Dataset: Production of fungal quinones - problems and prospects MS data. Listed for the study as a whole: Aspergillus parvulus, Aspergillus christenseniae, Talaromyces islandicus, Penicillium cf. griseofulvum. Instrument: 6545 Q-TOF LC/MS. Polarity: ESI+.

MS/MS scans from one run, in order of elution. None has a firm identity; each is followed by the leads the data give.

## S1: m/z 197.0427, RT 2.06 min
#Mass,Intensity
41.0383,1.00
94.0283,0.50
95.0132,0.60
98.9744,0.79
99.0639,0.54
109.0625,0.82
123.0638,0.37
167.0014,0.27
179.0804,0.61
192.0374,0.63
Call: Best ion formula, uncertain: C7H10NaO5+. Another ion of the same compound would help confirm this. Much of the strong signal is not assigned to this ion.

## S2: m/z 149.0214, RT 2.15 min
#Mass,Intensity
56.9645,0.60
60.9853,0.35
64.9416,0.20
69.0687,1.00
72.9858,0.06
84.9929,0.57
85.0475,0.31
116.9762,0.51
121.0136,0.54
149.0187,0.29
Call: Ion formula C6H6NaO3+; adduct and structure open. Another ion of the same compound would help confirm this. Much of the strong signal is not assigned to this ion.

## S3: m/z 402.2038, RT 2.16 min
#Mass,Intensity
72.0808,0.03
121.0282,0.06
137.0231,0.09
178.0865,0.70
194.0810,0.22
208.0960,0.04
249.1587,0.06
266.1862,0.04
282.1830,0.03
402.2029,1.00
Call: Best ion formula, uncertain: C21H28N3O5+. Class: Benzene and substituted derivatives.
Assigned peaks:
  402.2029 C21H28N3O5+ (precursor)
  282.1830 C19H24NO+ loss of C2H4N2O4
  266.1862 C14H24N3O2+ loss of C7H4O3
  249.1587 C14H21N2O2+ loss of C7H7NO3
  208.0960 C11H14NO3+ loss of C10H14N2O2
  194.0810 C10H12NO3+
  178.0865 C10H12NO2+
  137.0231 C7H5O3+
  121.0282 C7H5O2+

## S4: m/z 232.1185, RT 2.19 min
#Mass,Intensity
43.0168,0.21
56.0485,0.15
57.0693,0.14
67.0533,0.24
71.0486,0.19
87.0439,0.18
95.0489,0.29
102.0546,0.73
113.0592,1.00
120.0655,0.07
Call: Likely formula C10H17NO5 ([M+H]+, ion C10H18NO5+).
Structure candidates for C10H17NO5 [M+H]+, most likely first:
  CC(=CC(=O)N(O)CCCC(=O)O)CCO (in silico): 0.18
  other: 0.82
Assigned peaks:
  120.0655 C4H10NO3+ loss of C6H8O2
  113.0592 C6H9O2+ loss of C4H9NO3
  102.0546 C4H8NO2+ loss of C6H10O3
  95.0489 C6H7O+ loss of C4H11NO4
  87.0439 C4H7O2+ loss of C6H11NO3
  71.0486 C4H7O+ loss of C6H11NO4
  67.0533 C5H7+ loss of C5H11NO5
  57.0693 C4H9+ loss of C6H9NO5
  56.0485 C3H6N+ loss of C7H12O5
  43.0168 C2H3O+ loss of C8H15NO4

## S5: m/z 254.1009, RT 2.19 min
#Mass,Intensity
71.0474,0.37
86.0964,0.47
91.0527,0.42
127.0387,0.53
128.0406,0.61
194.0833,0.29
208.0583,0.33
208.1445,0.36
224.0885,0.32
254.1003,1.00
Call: Best ion formula, uncertain: C10H17NNaO5+.

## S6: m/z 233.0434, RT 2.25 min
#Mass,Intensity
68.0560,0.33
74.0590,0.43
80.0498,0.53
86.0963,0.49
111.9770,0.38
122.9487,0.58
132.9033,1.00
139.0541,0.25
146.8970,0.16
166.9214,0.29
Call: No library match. No confident formula. Fragments with one fitting formula: 80.0498 C5H6N+, 74.0590 C3H8NO+.

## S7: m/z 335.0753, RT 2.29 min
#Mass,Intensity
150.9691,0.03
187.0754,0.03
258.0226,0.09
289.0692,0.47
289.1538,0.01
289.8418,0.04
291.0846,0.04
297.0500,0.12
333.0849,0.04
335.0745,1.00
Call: Best ion formula, uncertain: C14H16NaO8+. Another ion of the same compound would help confirm this.

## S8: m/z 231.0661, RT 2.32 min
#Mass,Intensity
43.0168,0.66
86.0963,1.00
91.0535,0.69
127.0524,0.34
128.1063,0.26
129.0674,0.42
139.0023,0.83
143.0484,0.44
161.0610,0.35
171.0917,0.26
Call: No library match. No confident formula. Fragments with one fitting formula: 91.0535 C7H7+, 43.0168 C2H3O+.
